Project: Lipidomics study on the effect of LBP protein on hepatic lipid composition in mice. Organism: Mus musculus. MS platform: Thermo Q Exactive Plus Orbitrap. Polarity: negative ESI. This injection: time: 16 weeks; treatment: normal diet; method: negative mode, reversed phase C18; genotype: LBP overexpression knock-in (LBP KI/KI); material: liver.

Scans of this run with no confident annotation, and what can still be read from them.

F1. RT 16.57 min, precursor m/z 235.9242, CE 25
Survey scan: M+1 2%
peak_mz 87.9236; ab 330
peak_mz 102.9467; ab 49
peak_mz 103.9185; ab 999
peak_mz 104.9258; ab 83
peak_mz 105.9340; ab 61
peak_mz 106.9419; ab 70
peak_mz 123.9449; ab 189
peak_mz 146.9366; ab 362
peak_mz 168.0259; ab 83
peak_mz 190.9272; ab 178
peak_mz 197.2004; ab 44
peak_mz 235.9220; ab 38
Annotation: Likely inorganic or metal-containing ion. (p = 0.80)

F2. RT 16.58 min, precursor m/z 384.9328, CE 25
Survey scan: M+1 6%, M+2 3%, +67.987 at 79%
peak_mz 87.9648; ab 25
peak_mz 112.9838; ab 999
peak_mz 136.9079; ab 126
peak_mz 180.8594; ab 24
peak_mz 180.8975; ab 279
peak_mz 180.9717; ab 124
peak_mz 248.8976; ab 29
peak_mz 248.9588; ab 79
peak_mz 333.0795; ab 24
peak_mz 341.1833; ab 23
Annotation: Likely inorganic or metal-containing ion. (p = 0.80)

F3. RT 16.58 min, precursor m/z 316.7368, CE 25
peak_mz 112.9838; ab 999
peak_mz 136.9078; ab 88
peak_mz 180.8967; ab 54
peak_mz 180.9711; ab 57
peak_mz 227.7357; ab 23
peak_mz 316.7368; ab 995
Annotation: Likely inorganic or metal-containing ion. (p = 0.80) The spectrum may be mixed.

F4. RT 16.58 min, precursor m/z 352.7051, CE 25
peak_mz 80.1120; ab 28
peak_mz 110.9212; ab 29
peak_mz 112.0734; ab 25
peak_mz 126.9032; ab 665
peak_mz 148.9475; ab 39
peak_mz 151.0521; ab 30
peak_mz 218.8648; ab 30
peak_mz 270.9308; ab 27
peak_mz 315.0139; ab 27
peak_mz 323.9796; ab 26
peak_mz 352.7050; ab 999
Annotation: Likely inorganic or metal-containing ion. This scan alone may not settle the call. (p = 0.78)

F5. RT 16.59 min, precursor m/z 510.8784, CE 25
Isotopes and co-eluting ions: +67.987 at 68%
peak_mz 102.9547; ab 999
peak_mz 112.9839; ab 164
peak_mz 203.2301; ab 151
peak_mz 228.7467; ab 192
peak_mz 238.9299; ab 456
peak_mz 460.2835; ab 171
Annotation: Likely inorganic or metal-containing ion. (p = 0.80)

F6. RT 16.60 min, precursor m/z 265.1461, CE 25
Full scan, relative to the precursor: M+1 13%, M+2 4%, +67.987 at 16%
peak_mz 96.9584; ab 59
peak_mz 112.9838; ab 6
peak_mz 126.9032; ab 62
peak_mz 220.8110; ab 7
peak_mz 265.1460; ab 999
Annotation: Likely inorganic or metal-containing ion. (p = 0.80)

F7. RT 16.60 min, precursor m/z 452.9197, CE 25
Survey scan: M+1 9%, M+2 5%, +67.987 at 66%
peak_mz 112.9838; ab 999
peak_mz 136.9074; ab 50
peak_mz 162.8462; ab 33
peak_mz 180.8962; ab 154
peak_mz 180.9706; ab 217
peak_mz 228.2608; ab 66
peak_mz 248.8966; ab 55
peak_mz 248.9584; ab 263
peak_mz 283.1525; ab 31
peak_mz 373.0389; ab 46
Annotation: Likely inorganic or metal-containing ion. (p = 0.80)

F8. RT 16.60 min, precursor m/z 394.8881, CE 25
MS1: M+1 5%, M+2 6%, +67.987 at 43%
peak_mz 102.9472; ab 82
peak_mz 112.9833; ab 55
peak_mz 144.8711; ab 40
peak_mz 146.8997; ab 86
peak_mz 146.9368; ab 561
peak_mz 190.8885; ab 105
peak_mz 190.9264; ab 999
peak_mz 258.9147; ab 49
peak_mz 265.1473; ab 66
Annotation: Likely inorganic or metal-containing ion. (p = 0.80)
